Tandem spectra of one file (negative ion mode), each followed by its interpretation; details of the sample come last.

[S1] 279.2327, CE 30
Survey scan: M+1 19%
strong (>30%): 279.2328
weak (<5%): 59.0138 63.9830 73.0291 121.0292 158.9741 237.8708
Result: A weak lead: FA 18:2, C18H32O2, [M-H]-. Retention time: 1286 s.

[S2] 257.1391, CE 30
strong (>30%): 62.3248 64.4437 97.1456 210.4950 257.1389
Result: The ion is C13H21O5-. A better scan would help confirm this. The spectrum may be mixed. Retention time: 1287 s.

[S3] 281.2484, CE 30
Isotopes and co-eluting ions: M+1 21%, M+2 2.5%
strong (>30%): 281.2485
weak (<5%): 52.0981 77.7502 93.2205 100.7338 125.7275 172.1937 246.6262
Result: Best ion formula, uncertain: C18H33O2-. May be an in-source fragment. Retention time: 1287 s.

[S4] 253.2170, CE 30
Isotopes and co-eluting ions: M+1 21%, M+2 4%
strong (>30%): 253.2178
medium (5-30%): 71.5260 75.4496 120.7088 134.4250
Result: The ion is C16H29O2-. A better scan would help confirm this. Retention time: 1288 s.

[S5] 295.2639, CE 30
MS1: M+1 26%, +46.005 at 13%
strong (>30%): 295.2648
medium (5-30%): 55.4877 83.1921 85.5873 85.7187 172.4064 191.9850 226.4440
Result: Best ion formula, uncertain: C19H35O2-. A better scan would help confirm this. Retention time: 1288 s.

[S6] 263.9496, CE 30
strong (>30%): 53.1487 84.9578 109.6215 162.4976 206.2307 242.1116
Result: Likely inorganic or metal-containing ion. A better scan would help confirm this. Retention time: 1288 s.

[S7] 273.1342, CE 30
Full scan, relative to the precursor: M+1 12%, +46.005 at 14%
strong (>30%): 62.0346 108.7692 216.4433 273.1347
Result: Best ion formula, uncertain: C13H21O6-. A better scan would help confirm this. Much of the strong signal is not assigned to this ion. Retention time: 1288 s.

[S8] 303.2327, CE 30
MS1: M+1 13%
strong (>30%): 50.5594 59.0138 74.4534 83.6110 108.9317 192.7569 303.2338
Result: The ion is C20H31O2-. A better scan would help confirm this. Much of the strong signal is not assigned to this ion. Retention time: 1288 s.

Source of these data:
Acquired on: Thermo Orbitrap ID-X Tribrid
Preparation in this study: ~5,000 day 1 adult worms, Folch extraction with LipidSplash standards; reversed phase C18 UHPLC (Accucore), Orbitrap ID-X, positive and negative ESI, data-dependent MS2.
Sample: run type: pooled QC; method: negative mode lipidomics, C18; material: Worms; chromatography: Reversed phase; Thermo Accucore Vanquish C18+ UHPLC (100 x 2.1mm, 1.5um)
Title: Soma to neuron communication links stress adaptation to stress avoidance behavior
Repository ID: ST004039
